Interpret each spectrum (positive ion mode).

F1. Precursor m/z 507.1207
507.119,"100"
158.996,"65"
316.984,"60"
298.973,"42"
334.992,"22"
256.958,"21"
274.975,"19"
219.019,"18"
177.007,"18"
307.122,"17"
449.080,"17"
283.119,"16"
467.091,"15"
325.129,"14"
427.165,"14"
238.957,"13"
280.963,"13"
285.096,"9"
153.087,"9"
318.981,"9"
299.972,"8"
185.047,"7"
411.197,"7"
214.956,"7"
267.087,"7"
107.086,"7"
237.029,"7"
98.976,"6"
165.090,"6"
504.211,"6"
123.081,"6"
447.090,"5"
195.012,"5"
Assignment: Losses from the precursor: SO3 to 427.165. Small ions: 123.081 C8H11O+, 107.086 C8H11+. Formula: undetermined. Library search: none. RT = 217 s

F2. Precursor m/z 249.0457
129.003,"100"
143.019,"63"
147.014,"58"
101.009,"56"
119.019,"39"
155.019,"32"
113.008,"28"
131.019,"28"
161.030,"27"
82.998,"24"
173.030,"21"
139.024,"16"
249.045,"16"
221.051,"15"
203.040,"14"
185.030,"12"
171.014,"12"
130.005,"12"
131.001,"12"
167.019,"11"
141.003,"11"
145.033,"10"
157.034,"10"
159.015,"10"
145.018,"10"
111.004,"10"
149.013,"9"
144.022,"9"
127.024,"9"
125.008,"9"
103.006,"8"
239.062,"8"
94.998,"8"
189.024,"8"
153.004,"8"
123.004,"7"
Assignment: Losses from the precursor: CO to 221.051, CH2O2 to 203.040, CH2O2 + H2O to 185.030. Formula: undetermined. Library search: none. RT = 14 s

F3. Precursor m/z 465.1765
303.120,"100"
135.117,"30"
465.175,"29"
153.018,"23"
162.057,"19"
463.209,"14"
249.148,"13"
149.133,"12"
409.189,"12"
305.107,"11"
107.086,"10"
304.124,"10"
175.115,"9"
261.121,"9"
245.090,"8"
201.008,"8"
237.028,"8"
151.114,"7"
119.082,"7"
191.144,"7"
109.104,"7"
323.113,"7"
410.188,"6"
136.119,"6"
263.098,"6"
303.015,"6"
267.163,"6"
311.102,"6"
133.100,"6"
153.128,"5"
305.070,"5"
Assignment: Small ions: 153.128 C10H17O+, 149.133 C11H17+, 135.117 C10H15+, 133.100 C10H13+, 107.086 C8H11+. Formula: undetermined. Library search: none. RT = 214 s

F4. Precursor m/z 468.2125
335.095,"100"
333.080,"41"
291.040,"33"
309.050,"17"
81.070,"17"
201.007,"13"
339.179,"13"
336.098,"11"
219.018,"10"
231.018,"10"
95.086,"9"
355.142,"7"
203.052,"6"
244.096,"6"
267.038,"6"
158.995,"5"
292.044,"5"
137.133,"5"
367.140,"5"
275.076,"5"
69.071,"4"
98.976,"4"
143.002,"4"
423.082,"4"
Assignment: Small ions: 95.086 C7H11+, 81.070 C6H9+. Formula: undetermined. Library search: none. RT = 277 s

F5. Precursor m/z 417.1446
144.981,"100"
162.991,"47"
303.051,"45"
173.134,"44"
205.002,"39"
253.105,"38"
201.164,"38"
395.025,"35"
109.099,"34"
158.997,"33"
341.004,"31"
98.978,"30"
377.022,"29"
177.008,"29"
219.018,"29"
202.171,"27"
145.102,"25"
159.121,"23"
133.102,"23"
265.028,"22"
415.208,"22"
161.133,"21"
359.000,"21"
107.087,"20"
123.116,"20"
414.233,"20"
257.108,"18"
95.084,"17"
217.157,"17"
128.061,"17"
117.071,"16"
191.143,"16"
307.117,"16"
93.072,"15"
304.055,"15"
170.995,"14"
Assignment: Small ions: 161.133 C12H17+, 145.102 C11H13+, 133.102 C10H13+. Formula: undetermined. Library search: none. RT = 221 s

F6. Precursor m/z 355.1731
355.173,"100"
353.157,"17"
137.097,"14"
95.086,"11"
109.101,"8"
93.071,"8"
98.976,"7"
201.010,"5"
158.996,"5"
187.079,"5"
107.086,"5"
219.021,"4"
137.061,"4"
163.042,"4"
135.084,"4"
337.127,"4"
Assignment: Ion formula probably C16H28NaO7+. This scan alone may not settle the call. RT = 218 s

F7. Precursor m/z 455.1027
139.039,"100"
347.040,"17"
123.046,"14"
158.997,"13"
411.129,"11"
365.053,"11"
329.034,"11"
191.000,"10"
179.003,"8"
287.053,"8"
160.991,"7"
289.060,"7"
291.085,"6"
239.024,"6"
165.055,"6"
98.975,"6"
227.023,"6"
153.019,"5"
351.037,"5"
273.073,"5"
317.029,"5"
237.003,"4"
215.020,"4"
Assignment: Small ions: 139.039 C7H7O3+. Ranked ion formulas (unconfirmed): C21H19N4O6S+ (100% of fragment height). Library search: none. RT = 199 s

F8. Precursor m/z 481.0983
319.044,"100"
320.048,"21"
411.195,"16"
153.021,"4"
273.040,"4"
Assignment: Losses from the precursor: C6H10O5 to 319.044. Formula: undetermined. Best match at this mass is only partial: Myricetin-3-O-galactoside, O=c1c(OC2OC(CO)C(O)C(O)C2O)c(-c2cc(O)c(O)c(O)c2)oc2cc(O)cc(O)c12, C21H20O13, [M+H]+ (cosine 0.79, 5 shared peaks). RT = 224 s

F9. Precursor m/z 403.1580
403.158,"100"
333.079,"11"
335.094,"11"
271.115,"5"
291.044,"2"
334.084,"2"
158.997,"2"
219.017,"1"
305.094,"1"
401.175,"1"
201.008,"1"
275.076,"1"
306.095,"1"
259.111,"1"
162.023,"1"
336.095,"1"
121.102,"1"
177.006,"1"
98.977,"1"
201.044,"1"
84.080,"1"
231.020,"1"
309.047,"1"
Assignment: Losses from the precursor: C5H8 to 335.094, C5H8O4 to 271.115. Small ions: 121.102 C9H13+. Formula: undetermined. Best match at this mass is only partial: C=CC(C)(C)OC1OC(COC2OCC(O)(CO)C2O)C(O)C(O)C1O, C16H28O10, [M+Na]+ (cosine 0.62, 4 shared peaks). RT = 202 s

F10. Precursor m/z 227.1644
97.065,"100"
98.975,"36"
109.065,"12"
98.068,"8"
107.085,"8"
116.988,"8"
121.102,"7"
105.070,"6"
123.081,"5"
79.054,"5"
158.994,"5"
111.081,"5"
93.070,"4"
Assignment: C13H23O3+; most likely C13H22O3 as [M+H]+. No structure assigned. RT = 221 s.
Peak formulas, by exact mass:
123.081 = C8H11O+
111.081 = C7H11O+
109.065 = C7H9O+
107.085 = C8H11+
105.070 = C8H9+
97.065 = C6H9O+
93.070 = C7H9+
79.054 = C6H7+

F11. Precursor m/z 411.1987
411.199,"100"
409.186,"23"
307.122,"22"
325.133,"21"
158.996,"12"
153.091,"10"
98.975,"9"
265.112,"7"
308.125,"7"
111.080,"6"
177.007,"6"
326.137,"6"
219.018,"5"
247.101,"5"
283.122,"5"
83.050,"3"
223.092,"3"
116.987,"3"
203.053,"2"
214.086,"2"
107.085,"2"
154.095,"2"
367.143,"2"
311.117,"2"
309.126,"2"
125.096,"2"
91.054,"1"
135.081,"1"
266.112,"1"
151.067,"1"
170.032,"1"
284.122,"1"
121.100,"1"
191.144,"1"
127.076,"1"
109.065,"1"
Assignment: Small ions: 127.076 C7H11O2+, 121.100 C9H13+, 109.065 C7H9O+, 107.085 C8H11+, 91.054 C7H7+. Formula: undetermined. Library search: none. RT = 224 s

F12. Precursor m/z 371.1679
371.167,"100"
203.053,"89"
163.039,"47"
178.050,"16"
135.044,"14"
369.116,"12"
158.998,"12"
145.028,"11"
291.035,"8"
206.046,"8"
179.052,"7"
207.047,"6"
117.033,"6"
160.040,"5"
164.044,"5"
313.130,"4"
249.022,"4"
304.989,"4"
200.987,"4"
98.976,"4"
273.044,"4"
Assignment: Ion formula probably C16H28NaO8+. RT = 184 s.
Peak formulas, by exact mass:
371.167 = C16H28NaO8+ (precursor)
207.047 = C5H12NaO7+
203.053 = C6H12NaO6+
163.039 = C9H7O3+
145.028 = C9H5O2+
135.044 = C8H7O2+
117.033 = C8H5O+

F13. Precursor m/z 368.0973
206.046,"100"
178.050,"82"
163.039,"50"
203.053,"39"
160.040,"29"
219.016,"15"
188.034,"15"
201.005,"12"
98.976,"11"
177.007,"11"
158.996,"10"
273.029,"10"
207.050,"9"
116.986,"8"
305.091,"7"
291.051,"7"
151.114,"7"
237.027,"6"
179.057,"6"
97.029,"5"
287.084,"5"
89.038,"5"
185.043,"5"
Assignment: Losses from the precursor: C6H12O6 to 188.034. Small ions: 97.029 C5H5O2+. Formula: undetermined. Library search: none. RT = 185 s

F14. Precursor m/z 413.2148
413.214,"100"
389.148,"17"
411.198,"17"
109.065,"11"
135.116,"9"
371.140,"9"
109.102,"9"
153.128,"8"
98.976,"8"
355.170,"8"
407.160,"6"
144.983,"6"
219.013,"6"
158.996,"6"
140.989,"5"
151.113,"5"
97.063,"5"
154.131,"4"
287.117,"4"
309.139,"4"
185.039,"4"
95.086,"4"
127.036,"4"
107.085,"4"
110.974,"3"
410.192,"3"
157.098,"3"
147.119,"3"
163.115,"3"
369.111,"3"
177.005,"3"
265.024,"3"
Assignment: Small ions: 153.128 C10H17O+, 151.113 C10H15O+, 135.116 C10H15+, 109.102 C8H13+, 95.086 C7H11+. Formula: undetermined. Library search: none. RT = 218 s

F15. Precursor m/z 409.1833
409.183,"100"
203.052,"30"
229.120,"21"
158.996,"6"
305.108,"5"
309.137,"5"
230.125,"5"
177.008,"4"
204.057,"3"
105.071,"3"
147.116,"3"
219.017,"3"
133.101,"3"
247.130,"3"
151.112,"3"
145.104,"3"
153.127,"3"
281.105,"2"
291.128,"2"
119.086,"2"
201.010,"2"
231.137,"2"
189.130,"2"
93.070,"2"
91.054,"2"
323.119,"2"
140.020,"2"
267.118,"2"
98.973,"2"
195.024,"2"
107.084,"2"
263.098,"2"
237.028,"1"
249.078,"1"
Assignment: C19H30NaO8+; most likely C19H30O8 as [M+Na]+. No structure assigned. RT = 215 s.
Peak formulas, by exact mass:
409.183 = C19H30NaO8+ (precursor)
247.130 = C13H20NaO3+
231.137 = C15H19O2+
229.120 = C13H18NaO2+
203.052 = C6H12NaO6+
153.127 = C10H17O+
151.112 = C10H15O+
147.116 = C11H15+
133.101 = C10H13+
119.086 = C9H11+
93.070 = C7H9+
91.054 = C7H7+

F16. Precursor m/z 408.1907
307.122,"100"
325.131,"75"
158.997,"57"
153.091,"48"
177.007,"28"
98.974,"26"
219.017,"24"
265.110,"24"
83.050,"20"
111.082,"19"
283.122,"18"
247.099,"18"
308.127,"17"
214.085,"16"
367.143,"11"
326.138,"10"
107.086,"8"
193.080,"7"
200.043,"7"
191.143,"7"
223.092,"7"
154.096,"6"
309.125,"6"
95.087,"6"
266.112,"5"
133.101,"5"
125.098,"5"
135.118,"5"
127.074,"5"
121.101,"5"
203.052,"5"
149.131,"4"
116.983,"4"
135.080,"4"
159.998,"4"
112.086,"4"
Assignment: Small ions: 133.101 C10H13+, 107.086 C8H11+, 83.050 C5H7O+. Formula: undetermined. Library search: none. RT = 225 s

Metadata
Study organism: Acinonyx jubatus
Mass spectrometer: maXis
Run details: method: C18 positive ESI maXis
Project: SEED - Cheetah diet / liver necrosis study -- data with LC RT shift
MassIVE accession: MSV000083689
